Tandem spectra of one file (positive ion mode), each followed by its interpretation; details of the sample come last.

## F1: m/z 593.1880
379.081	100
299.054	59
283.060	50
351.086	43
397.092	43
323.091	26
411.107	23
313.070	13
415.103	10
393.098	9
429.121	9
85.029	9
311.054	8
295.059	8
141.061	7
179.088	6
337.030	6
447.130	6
Ion C28H33O14+, likely [M+H]+ of C28H32O14; structure open. Confidence 0.95. It comes off at 3.3 min.
Assigned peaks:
- 85.029 C4H5O2+
- 283.060 C16H11O5+
- 295.059 C17H11O5+
- 299.054 C16H11O6+
- 311.054 C17H11O6+
- 313.070 C17H13O6+
- 323.091 C19H15O5+
- 351.086 C20H15O6+
- 397.092 C21H17O8+ (C7H16O6 lost)
- 411.107 C22H19O8+ (C6H14O6 lost)
- 415.103 C21H19O9+ (C7H14O5 lost)
- 447.130 C22H23O10+ (C6H10O4 lost)

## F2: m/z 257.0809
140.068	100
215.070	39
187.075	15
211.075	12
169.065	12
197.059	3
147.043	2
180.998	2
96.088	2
Ion C15H13O4+, likely [M+H]+ of C15H12O4; structure open. Some main peaks are unassigned, so the spectrum may be mixed. It comes off at 1.5 min.

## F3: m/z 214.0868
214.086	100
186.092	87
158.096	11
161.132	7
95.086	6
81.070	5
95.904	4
Ion formula probably C13H12NO2+. Confidence 0.74. It comes off at 2.8 min.
Assigned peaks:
- 158.096 C11H12N+ (C2O2 lost)
- 186.092 C12H12NO+ (CO lost)
- 214.086 C13H12NO2+ (precursor)

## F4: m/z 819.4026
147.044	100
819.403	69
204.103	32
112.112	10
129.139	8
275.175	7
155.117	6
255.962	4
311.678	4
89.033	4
By mass alone: 129.139 C7H17N2+, 112.112 C7H14N+. Formula: undetermined. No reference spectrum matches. It comes off at 1.6 min.

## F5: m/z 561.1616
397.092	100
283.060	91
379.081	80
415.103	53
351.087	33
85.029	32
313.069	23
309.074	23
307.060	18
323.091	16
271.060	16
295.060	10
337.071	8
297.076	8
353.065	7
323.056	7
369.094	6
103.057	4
Likely cassiaoccidentalin A, CC1OC(c2c(O)cc3oc(-c4ccc(O)cc4)cc(=O)c3c2O)C(OC2OC(C)C(O)C(O)C2O)C(=O)C1O or a close isomer (C27H28O13, [M+H]+). Class: Flavonoids. Confidence 0.90. It comes off at 3.1 min.
Candidates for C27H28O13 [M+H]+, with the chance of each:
- cassiaoccidentalin A, CC1OC(c2c(O)cc3oc(-c4ccc(O)cc4)cc(=O)c3c2O)C(OC2OC(C)C(O)C(O)C2O)C(=O)C1O: 16%
- CC1OC(c2c(O)cc(O)c3c(=O)cc(-c4ccc(O)cc4)oc23)C(OC2OC(C)C(O)C(O)C2O)C(=O)C1O: 4%
- other: 80%
Assigned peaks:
- 85.029 C4H5O2+
- 271.060 C15H11O5+
- 283.060 C16H11O5+
- 295.060 C17H11O5+
- 297.076 C17H13O5+
- 307.060 C18H11O5+
- 323.056 C18H11O6+
- 323.091 C19H15O5+
- 337.071 C19H13O6+
- 351.087 C20H15O6+
- 353.065 C19H13O7+
- 379.081 C21H15O7+ (C6H14O6 lost)
- 397.092 C21H17O8+ (C6H12O5 lost)
- 415.103 C21H19O9+ (C6H10O4 lost)

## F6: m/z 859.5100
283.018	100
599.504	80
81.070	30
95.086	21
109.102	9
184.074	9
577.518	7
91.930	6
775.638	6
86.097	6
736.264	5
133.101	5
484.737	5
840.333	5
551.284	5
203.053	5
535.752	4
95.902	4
By mass alone: 133.101 C10H13+, 109.102 C8H13+, 95.086 C7H11+, 86.097 C5H12N+, 81.070 C6H9+. Formula: undetermined. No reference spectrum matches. It comes off at 5.3 min.

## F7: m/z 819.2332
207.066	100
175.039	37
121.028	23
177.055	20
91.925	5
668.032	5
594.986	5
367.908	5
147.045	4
Ion formula probably C38H43O20+. Another ion of the same compound would help confirm this. Confidence 0.60. It comes off at 2.9 min.
Assigned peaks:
- 121.028 C7H5O2+
- 147.045 C9H7O2+
- 175.039 C10H7O3+
- 177.055 C10H9O3+
- 207.066 C11H11O4+

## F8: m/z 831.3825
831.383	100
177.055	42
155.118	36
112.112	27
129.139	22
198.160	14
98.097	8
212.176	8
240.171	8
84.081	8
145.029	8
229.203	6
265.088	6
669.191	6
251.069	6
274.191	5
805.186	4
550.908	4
By mass alone: 155.118 C8H15N2O+, 129.139 C7H17N2+, 112.112 C7H14N+, 98.097 C6H12N+, 84.081 C5H10N+. Formula: undetermined. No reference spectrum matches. It comes off at 2.4 min.

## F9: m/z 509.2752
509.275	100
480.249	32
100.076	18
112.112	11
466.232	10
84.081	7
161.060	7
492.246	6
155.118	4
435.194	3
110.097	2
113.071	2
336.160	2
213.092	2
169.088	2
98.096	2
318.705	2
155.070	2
By mass alone: 155.118 C8H15N2O+, 113.071 C5H9N2O+, 112.112 C7H14N+, 110.097 C7H12N+, 100.076 C5H10NO+, 98.096 C6H12N+, 84.081 C5H10N+. Candidate ion formulas, none certain: C28H37N4O5+ 0.38. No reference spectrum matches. It comes off at 2.4 min.

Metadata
Sample origin: Zea mays, Bacillus subtilis
MS platform: Q-Exactive
Preparation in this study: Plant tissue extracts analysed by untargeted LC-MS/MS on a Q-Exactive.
Time: time point T3
Material: sprout
Data set: Corn Time Laps II
Keywords: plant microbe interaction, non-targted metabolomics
